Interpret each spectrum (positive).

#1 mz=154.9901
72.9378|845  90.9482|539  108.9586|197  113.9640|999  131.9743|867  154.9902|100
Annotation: Likely inorganic or metal-containing ion. tR 11.2 min.

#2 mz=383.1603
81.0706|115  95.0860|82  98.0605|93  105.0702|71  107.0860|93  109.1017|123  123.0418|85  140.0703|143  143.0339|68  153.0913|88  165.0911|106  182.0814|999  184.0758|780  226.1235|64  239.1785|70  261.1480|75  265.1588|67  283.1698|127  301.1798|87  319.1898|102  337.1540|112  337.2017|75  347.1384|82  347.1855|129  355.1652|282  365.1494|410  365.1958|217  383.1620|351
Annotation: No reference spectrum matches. Candidate ion formulas, none certain: C21H23N2O5+ 0.88. Top candidate: [M+H]+ of C21H22N2O5. If C21H23N2O5+: main product ions: 365.1494 C21H21N2O4+, 355.1652 C20H23N2O4+, 283.1698 C19H23O2+, 265.1588 C19H21O+, 226.1235 C15H16NO+, 184.0758 C12H10NO+, 182.0814 C9H12NO3+, 165.0911 C10H13O2+, 153.0913 C9H13O2+, 143.0339 C6H7O4+, 140.0703 C7H10NO2+, 109.1017 C8H13+, 107.0860 C8H11+, 105.0702 C8H9+, 98.0605 C5H8NO+, 95.0860 C7H11+, 81.0706 C6H9+. tR 11.4 min.

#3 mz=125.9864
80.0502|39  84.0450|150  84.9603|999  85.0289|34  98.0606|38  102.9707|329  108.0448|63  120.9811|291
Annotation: Likely calcium adduct ion: CaC3H4NO2+. tR 11.4 min.

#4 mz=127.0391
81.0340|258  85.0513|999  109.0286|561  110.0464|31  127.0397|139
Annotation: Ion formula C6H7O3+; adduct and structure open. tR 11.3 min.

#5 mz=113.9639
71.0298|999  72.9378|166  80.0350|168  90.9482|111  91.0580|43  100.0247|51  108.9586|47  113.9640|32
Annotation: Likely iron adduct ion: FeC2H4NO+. This scan alone may not settle the call. tR 11.5 min.

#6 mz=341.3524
71.0863|175 [C5H11+]  81.0705|14 [C6H9+]  85.1019|56 [C6H13+]  93.0706|14 [C7H9+]  95.0860|32 [C7H11+]  107.0863|10  109.1016|19 [C8H13+]  123.0421|14  130.1591|286 [C8H20N+]  137.1330|10  162.1962|9  186.2217|201 [C12H28N+]  209.0787|10  265.9298|11  323.3308|20  341.3528|999 [C21H45N2O+ precursor]
Annotation: Likely 1-dodecyl-3-octylurea, CCCCCCCCCCCCNC(=O)NCCCCCCCC or a close isomer (C21H44N2O, [M+H]+). Class: Organic carbonic acids and derivatives. tR 11.5 min.
Structure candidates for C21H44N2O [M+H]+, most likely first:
71% 1-dodecyl-3-octylurea, CCCCCCCCCCCCNC(=O)NCCCCCCCC
4% 1-dodecyl-3-(2,2,3,3-tetramethylbutyl)urea, CCCCCCCCCCCCNC(=O)NCC(C)(C)C(C)(C)C
25% none of these

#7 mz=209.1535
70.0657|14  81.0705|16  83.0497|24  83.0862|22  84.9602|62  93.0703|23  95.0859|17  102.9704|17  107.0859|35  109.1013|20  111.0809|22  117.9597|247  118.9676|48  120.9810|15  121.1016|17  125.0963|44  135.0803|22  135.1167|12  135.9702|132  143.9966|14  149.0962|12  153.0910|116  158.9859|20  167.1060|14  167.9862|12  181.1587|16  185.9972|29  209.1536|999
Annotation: Likely formula C13H20O2 ([M+H]+, ion C13H21O2+). tR 11.4 min.

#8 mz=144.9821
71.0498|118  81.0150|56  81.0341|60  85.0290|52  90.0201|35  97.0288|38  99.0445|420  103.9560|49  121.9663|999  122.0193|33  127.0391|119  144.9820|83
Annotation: Likely inorganic or metal-containing ion. This scan alone may not settle the call. tR 11.2 min.

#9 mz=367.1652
81.0704|38 [C6H9+]  93.0705|21 [C7H9+]  95.0861|43 [C7H11+]  98.0607|23 [C5H8NO+]  105.0702|24 [C8H9+]  107.0858|24 [C8H11+]  109.1015|34 [C8H13+]  121.1015|22 [C9H13+]  123.0418|21  137.0576|19  140.0707|25 [C7H10NO2+]  147.1169|26 [C11H15+]  148.0756|24 [C9H10NO+]  159.1170|32 [C12H15+]  160.0757|238 [C10H10NO+]  182.0813|123 [C9H12NO3+]  184.0756|39 [C12H10NO+]  190.0865|37 [C11H12NO2+]  226.1228|117 [C15H16NO+]  265.1347|19 [C17H17N2O+]  266.1174|84 [C17H16NO2+]  279.1491|24 [C18H19N2O+ (C3H4O3 lost)]  306.1366|18  307.1436|92  325.1528|51  349.1541|169  350.1392|34 [C21H20NO4+ (NH3 lost)]  367.1653|999 [C21H23N2O4+ precursor]
Annotation: Best ion formula, uncertain: C21H23N2O4+. Possibly formed in the source. tR 11.4 min.

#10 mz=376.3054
73.0655|45 [C4H9O+]  79.0547|70 [C6H7+]  80.9482|71  81.0702|104 [C6H9+]  82.9451|39  83.0862|182 [C6H11+]  89.0602|369  93.0704|193 [C7H9+]  95.0860|442 [C7H11+]  97.0655|133 [C6H9O+]  105.0699|89 [C8H9+]  107.0860|433 [C8H11+]  109.1012|296 [C8H13+]  111.0811|46 [C7H11O+]  119.0855|100 [C9H11+]  121.1014|297 [C9H13+]  124.9192|51  125.0962|58 [C8H13O+]  133.0864|213  135.1170|999 [C10H15+]  149.1323|137 [C11H17+]  151.0964|588 [C6H15O4+]  153.1270|203 [C10H17O+]  191.1792|367 [C14H23+]  209.1896|104  247.1083|53  360.0046|46
Annotation: Likely formula C20H38O5 ([M+NH4]+, ion C20H42NO5+). tR 11.3 min.

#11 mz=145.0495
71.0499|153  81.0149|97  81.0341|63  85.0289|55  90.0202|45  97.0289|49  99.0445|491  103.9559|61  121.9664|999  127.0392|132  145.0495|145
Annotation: Ion formula C6H9O4+; adduct and structure open. Some main peaks are unassigned, so the spectrum may be mixed. tR 11.2 min.

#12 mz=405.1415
70.8884|18  80.9187|20  80.9482|28  81.0703|26 [C6H9+]  86.0969|24 [C5H12N+]  91.0548|25 [C7H7+]  91.9191|21  95.0862|53 [C7H11+]  98.9848|24  107.0852|34 [C8H11+]  109.1015|38 [C8H13+]  127.0726|70 [C5H12NaO2+]  155.0107|38  162.0160|29 [C6H5NNaO3+]  184.0761|103 [C12H10NO+]  202.0469|32  203.0549|120 [C9H10NNaO3+•]  204.0627|189 [C9H11NNaO3+]  207.0654|25 [C11H11O4+]  219.0571|44  279.0933|204  344.1143|24  372.3925|24  387.1316|512 [C21H20N2NaO4+ (H2O lost)]  387.1765|55  405.1411|999 [C21H22N2NaO5+ precursor]
Annotation: Likely formula C21H22N2O5 ([M+Na]+, ion C21H22N2NaO5+). This ion alone may not settle the call. tR 11.5 min.

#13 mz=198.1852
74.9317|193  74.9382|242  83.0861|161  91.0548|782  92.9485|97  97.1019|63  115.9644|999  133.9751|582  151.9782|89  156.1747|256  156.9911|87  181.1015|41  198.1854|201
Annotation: Ion formula C12H24NO+; adduct and structure open. This scan alone may not settle the call. Some main peaks are unassigned, so the spectrum may be mixed. tR 11.5 min.

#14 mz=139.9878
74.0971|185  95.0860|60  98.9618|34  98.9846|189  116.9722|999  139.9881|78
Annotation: Likely inorganic or metal-containing ion. tR 11.4 min.

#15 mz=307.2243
80.9483|34  81.0703|25  95.0859|26  159.1167|24  249.1824|739 [C14H26NaO2+ (C3H6O lost)]  307.2237|999 [C17H32NaO3+ precursor]
Annotation: Likely formula C17H32O3 ([M+Na]+, ion C17H32NaO3+). tR 11.3 min.

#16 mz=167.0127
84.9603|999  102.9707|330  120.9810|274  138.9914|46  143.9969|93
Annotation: Likely inorganic or metal-containing ion. tR 11.2 min.

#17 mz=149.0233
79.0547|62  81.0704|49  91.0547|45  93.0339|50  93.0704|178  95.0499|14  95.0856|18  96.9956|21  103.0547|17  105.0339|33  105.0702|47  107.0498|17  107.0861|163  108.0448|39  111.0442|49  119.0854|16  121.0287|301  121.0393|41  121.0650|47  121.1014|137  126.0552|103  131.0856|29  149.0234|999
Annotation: Ion formula C8H5O3+; adduct and structure open. tR 11.5 min.

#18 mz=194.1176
107.0495|126 [C7H7O+ (C4H9NO lost)]  111.9687|44  129.9791|35  135.0441|945 [C8H7O2+ (C3H9N lost)]  194.1175|999 [C11H16NO2+ precursor]
Annotation: Tentatively (4-carboxyphenyl)methyl-trimethylazanium, C[N+](C)(C)Cc1ccc(C(=O)O)cc1 or a related isomer (C11H16NO2, [M]+). tR 11.4 min.
Structure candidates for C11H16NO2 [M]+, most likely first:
49% (4-carboxyphenyl)methyl-trimethylazanium, C[N+](C)(C)Cc1ccc(C(=O)O)cc1
6% (3-carboxyphenyl)methyl-trimethylazanium, C[N+](C)(C)Cc1cccc(C(=O)O)c1
45% none of these

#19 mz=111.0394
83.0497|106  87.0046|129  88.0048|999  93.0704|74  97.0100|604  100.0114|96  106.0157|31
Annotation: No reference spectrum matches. No formula scored well. tR 11.3 min.

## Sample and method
Acquired on: Q Exactive
Study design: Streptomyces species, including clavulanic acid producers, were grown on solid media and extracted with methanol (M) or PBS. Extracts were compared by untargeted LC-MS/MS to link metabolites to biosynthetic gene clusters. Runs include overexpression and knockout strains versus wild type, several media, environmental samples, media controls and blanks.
Run type: blank
Title: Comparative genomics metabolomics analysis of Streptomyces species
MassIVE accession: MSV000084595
